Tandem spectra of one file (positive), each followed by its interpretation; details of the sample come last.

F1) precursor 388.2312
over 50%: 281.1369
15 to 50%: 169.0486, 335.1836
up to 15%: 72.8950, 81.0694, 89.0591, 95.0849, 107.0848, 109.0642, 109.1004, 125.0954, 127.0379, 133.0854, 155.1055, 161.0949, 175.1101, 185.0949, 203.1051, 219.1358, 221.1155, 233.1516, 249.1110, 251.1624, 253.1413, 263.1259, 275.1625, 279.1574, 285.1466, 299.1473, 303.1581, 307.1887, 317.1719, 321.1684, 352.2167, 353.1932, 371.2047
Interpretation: C19H34NO7+; most likely C19H30O7 as [M+NH4]+. No structure assigned. Much of the strong signal is not assigned to this ion. tR 7.7 min.

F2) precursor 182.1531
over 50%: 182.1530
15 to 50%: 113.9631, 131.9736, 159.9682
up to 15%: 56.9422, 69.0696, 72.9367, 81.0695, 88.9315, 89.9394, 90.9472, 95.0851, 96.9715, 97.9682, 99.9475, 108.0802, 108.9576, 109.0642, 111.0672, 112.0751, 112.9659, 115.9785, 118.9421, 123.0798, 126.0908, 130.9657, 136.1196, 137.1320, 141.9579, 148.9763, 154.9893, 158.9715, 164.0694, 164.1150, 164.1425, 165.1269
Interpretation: Best ion formula, uncertain: C11H20NO+. Another ion of the same compound would help confirm this. tR 7.6 min.

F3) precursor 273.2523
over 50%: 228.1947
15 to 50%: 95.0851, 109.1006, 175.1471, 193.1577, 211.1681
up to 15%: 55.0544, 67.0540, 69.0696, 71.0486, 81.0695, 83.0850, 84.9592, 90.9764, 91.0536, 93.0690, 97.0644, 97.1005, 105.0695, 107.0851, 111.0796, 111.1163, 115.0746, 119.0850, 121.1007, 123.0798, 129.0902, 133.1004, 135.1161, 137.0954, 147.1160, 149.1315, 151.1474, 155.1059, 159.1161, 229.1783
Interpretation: Losses from the precursor: C2H7N to 228.1947. Low-mass fragments fit 97.1005 C7H13+, 83.0850 C6H11+, 69.0696 C5H9+, 67.0540 C5H7+. Tentative formulas, best first: C15H33N2O2+ (score 0.20, explains 70%). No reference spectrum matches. tR 7.7 min.

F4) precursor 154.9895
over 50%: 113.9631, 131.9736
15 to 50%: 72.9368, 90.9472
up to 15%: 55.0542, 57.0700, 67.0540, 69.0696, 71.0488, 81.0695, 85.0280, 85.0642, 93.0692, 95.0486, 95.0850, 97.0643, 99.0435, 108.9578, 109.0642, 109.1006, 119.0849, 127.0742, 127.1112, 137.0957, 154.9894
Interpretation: Reads as inorganic or metal-containing ion. tR 7.5 min.

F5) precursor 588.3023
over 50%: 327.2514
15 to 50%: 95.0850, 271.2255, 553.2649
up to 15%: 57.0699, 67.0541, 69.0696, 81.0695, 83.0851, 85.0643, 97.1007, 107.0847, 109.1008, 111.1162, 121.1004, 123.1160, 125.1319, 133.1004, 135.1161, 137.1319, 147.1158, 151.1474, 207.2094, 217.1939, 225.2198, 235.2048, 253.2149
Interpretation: Best ion formula, uncertain: C25H50NO12S+. Another ion of the same compound would help confirm this. tR 7.7 min.
Peak formulas, by exact mass: 69.0696: C5H9+; 81.0695: C6H9+; 83.0851: C6H11+; 95.0850: C7H11+; 97.1007: C7H13+; 109.1008: C8H13+; 111.1162: C8H15+; 123.1160: C9H15+; 135.1161: C10H15+; 207.2094: C15H27+; 217.1939: C16H25+; 235.2048: C16H27O+; 271.2255: C16H31O3+; 327.2514: C19H35O4+; 553.2649: C25H45O11S+ (H2O + NH3 lost)

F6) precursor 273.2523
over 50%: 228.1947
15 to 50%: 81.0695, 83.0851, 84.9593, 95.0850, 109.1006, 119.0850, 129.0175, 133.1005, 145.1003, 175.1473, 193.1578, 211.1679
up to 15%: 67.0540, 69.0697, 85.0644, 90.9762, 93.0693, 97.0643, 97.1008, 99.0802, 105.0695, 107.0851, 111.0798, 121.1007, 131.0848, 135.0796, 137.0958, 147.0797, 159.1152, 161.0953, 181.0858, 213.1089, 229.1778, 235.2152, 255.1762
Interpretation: Losses from the precursor: C2H7N to 228.1947. Low-mass fragments fit 99.0802 C6H11O+, 97.1008 C7H13+, 85.0644 C5H9O+, 83.0851 C6H11+, 69.0697 C5H9+, 67.0540 C5H7+. No confident formula. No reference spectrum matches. tR 7.6 min.

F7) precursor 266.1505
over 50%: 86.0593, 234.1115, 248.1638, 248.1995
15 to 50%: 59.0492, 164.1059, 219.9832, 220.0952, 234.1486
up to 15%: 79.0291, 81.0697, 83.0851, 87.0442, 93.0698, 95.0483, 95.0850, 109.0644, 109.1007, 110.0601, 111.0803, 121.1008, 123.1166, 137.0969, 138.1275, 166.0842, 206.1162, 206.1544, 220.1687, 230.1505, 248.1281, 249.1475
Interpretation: Composition C13H25KNO2+; not identified further. Another ion of the same compound would help confirm this. tR 7.6 min.

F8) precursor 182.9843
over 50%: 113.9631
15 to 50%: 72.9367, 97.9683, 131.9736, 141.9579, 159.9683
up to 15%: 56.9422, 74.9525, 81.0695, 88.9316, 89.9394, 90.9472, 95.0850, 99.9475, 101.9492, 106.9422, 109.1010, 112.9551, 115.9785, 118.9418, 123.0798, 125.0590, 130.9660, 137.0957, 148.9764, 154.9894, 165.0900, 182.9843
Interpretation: Reads as inorganic or metal-containing ion. tR 7.6 min.

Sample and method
Source given for the study: environmental samples
Method: laboratory 30
Extract: PPL solid-phase extraction
Material: algae extract
Study: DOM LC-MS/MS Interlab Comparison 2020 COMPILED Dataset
